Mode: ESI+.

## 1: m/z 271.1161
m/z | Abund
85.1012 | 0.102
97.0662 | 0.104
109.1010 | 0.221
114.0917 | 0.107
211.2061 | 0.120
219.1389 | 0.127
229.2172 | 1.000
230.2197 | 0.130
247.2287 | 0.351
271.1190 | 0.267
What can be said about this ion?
Small ions: 109.1010 C8H13+, 85.1012 C6H13+. Eluted at 6.2 min.

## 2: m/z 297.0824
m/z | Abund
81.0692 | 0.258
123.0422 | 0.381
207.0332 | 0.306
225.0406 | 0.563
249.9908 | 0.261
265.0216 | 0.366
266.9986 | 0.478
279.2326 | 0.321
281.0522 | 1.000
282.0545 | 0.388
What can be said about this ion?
Ion formula probably C12H13F3N2NaO2+. A better scan would help confirm this. Much of the strong signal is not assigned to this ion. Eluted at 6.2 min.

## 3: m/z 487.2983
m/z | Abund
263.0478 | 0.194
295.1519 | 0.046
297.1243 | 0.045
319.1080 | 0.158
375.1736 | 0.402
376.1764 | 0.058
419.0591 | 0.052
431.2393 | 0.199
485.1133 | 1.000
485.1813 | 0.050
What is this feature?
Ion formula C29H44O4P+; adduct and structure open. A better scan would help confirm this. Eluted at 6.3 min.

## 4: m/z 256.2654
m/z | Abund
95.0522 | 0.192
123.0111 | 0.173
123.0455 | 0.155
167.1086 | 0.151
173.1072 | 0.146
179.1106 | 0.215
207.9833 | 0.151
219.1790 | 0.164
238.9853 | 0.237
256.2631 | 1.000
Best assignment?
Ion formula probably C16H34NO+. A better scan would help confirm this. Much of the strong signal is not assigned to this ion. Eluted at 6.4 min.

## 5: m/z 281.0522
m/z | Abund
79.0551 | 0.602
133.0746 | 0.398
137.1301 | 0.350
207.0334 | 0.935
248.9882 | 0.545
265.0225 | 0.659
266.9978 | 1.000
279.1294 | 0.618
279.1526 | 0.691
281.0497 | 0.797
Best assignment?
Small ions: 79.0551 C6H7+. Eluted at 6.5 min.

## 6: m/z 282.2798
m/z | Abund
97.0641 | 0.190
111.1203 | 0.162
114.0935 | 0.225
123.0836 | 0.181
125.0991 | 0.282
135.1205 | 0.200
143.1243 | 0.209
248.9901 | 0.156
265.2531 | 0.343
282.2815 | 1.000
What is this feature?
Ion formula C18H36NO+; adduct and structure open. Eluted at 6.5 min.

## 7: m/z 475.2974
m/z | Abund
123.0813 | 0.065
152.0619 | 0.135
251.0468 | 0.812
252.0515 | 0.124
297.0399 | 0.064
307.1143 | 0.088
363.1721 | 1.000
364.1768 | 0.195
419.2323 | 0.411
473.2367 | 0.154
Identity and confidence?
Ion formula probably C28H44O4P+. (p = 0.57). Eluted at 6.5 min.
Fragment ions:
123.0813 C8H11O+
152.0619 C12H8+•
251.0468 C12H12O4P+
363.1721 C20H28O4P+
Ranked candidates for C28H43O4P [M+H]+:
bis(4-tert-butylphenyl) 2-ethylhexyl phosphate, CCCCC(CC)COP(=O)(Oc1ccc(C(C)(C)C)cc1)Oc1ccc(C(C)(C)C)cc1 (0.22)
CC(C)(C)CC(C)(C)c1ccc(OP(=O)(O)Oc2ccc(C(C)(C)CC(C)(C)C)cc2)cc1 (0.21)
bis(4-octylphenyl) hydrogen phosphate, CCCCCCCCc1ccc(OP(=O)(O)Oc2ccc(CCCCCCCC)cc2)cc1 (0.05)
something else (0.52)

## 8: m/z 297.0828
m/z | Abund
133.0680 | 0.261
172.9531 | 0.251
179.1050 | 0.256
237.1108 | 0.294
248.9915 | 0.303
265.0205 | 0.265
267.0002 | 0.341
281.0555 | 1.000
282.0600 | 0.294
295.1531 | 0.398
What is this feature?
Ion formula probably C12H13F3N2NaO2+. A better scan would help confirm this. Much of the strong signal is not assigned to this ion. Eluted at 6.6 min.

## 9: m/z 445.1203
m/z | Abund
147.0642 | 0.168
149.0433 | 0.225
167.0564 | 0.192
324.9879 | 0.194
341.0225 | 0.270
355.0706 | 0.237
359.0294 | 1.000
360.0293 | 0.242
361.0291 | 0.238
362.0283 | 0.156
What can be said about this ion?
Ion formula probably C20H26KN2O5S+. A better scan would help confirm this. Eluted at 6.7 min.

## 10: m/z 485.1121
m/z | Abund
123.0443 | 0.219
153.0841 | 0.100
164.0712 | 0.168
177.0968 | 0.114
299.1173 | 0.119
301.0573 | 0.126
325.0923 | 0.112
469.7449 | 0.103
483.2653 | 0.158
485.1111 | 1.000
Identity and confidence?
Ion formula probably C23H21F3N2NaO3S+. Another ion of the same compound would help confirm this. (p = 0.77). Eluted at 6.7 min.
Fragment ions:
123.0443 C7H7O2+
153.0841 C5H11F2N2O+
325.0923 C17H13F3N2Na+
485.1111 C23H21F3N2NaO3S+ precursor

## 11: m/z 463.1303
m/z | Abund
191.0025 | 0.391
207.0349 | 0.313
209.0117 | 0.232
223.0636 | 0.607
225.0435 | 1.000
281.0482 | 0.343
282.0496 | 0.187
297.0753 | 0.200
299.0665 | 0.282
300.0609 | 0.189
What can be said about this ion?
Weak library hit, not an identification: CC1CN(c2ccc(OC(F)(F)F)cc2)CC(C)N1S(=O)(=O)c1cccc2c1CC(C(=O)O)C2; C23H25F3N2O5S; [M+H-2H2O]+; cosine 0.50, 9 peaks. Eluted at 6.7 min.

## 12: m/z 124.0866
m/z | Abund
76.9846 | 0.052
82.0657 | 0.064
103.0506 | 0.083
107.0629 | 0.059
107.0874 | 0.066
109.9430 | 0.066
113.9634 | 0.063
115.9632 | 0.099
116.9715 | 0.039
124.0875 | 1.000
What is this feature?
Ion formula C6H10N3+; adduct and structure open. A better scan would help confirm this. Eluted at 6.7 min.

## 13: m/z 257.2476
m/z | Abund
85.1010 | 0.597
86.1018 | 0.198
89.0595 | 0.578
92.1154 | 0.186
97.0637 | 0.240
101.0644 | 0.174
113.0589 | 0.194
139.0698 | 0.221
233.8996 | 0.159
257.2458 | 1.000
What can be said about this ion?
Small ions: 89.0595 C4H9O2+, 85.1010 C6H13+. Commonly read as 89.0595 (polyethylene glycol unit), though other structures fit. Eluted at 7.0 min.

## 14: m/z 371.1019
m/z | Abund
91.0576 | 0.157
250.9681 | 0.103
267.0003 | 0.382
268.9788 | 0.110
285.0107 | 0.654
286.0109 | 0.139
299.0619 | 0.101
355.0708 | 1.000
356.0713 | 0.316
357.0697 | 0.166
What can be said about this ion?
Likely siloxane background ion. (p = 0.95). Eluted at 7.1 min.

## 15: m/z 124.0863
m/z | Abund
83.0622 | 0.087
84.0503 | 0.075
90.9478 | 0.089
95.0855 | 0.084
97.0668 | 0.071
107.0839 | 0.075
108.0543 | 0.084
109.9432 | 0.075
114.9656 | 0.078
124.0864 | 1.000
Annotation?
Ion formula probably C6H10N3+. A better scan would help confirm this. Eluted at 7.2 min.

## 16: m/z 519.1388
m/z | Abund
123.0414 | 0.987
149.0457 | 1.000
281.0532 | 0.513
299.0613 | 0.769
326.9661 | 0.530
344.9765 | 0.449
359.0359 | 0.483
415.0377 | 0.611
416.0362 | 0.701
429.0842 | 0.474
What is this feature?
Not annotated. Eluted at 7.3 min.

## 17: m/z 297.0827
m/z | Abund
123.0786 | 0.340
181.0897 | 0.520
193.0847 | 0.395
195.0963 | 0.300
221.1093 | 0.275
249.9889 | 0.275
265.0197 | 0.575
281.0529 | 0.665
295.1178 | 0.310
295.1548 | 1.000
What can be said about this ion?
Ion formula probably C12H13F3N2NaO2+. A better scan would help confirm this. Much of the strong signal is not assigned to this ion. Eluted at 7.3 min.

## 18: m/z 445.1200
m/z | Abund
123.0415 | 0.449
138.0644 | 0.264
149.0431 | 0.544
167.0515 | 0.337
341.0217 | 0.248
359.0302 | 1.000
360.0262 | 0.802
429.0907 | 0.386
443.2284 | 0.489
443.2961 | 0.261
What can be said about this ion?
Ion formula probably C20H26KN2O5S+. A better scan would help confirm this. Eluted at 7.4 min.

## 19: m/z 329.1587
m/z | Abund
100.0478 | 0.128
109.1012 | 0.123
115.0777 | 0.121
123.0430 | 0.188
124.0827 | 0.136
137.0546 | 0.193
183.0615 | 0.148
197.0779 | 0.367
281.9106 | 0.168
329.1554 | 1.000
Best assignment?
Ion formula probably C14H26NaO7+. Another ion of the same compound would help confirm this. Eluted at 7.5 min.

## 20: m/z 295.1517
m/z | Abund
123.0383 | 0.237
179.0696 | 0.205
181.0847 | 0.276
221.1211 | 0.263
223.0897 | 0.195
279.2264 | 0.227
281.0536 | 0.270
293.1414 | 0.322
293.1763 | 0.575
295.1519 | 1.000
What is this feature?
No annotation. Eluted at 7.6 min.

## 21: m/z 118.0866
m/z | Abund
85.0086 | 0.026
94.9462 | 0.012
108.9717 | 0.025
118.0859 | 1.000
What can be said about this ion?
Ion formula probably C5H12NO2+. Eluted at 7.6 min.

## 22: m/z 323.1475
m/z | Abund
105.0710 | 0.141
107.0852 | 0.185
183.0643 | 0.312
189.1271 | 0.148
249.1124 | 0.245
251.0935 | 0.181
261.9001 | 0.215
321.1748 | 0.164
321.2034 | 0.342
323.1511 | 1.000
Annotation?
Small ions: 107.0852 C8H11+, 105.0710 C8H9+. Eluted at 7.7 min.

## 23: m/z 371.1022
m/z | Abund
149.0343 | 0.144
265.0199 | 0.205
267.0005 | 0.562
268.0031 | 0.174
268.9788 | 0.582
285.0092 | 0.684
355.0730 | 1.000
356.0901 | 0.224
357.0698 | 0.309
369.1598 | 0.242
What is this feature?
Ion formula probably C20H14F3N2O2+. Another ion of the same compound would help confirm this. Much of the strong signal is not assigned to this ion. Eluted at 7.8 min.

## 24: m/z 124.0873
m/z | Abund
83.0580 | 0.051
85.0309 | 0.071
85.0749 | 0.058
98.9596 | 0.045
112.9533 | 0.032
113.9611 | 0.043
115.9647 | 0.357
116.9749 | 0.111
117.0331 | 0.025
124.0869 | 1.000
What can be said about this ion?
Ion formula probably C6H10N3+. Eluted at 7.8 min.

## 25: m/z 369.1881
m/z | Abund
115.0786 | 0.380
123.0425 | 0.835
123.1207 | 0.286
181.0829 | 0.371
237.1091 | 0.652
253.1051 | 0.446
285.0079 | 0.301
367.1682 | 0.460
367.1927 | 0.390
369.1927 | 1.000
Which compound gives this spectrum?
No annotation. Eluted at 7.8 min.

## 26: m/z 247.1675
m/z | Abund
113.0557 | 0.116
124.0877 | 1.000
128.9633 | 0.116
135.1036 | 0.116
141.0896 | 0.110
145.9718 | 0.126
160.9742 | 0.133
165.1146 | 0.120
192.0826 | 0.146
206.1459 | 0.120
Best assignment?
Ion formula probably C12H19N6+. (p = 0.75). Eluted at 7.9 min.
Fragment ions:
124.0877 C6H10N3+
135.1036 C9H13N+•
165.1146 C8H13N4+

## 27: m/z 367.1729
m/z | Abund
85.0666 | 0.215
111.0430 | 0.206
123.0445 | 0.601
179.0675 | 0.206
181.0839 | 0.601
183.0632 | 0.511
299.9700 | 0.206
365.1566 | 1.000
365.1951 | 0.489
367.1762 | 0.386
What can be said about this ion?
Ion formula probably C17H28NaO7+. The call may need more than this one scan. Eluted at 7.9 min.

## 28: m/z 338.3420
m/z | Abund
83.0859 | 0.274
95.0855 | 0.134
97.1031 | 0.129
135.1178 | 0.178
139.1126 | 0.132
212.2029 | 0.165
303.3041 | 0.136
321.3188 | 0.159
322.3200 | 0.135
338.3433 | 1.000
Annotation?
Likely the lipid FA 22:1 amide (C22H43NO, [M+H]+). Eluted at 7.9 min.

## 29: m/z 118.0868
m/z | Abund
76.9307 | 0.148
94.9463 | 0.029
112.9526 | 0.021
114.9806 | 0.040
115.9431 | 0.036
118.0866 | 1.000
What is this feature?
Ion formula probably C5H12NO2+. A better scan would help confirm this. Eluted at 8.0 min.

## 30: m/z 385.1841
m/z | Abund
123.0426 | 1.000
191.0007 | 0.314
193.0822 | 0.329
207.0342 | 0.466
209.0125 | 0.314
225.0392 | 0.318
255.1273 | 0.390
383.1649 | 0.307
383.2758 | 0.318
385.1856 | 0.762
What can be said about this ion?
Ion formula probably C19H29O8+. A better scan would help confirm this. Much of the strong signal is not assigned to this ion. Eluted at 8.0 min.

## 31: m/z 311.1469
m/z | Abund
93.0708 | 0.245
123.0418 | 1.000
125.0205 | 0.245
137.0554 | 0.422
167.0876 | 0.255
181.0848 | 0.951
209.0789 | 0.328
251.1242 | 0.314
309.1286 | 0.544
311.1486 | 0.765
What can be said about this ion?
Neutral losses: C2H4O2 to 251.1242. Small ions: 93.0708 C7H9+. Eluted at 8.0 min.

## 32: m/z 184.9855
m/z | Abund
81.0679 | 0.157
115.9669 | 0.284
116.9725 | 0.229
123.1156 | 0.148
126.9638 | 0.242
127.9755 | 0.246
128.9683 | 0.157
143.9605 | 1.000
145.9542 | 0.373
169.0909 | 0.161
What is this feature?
Likely inorganic or metal-containing ion. (p = 0.65). Eluted at 8.0 min.

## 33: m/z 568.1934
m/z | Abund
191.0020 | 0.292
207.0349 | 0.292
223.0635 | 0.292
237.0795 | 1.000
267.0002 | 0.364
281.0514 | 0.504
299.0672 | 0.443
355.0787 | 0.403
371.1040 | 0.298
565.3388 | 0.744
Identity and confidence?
Likely siloxane background ion. A better scan would help confirm this. (p = 0.93). Eluted at 8.0 min.

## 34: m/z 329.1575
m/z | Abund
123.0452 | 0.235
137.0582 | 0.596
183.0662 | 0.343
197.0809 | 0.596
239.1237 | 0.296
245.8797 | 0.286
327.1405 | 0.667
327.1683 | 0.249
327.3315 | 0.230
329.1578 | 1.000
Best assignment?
Small ions: 123.0452 C7H7O2+. Eluted at 8.1 min.

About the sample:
Organism: Eggerthella lenta
MS platform: maXis
Preparation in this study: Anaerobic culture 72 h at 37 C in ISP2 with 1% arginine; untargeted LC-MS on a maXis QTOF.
Time: 72 h
Method: maXis
Medium: ISP2 with 1% arginine
Setting: anaerobic, 37 C
Strain: DSM15644
Dataset: UCSF E lenta cultures of 30 isolates
Repository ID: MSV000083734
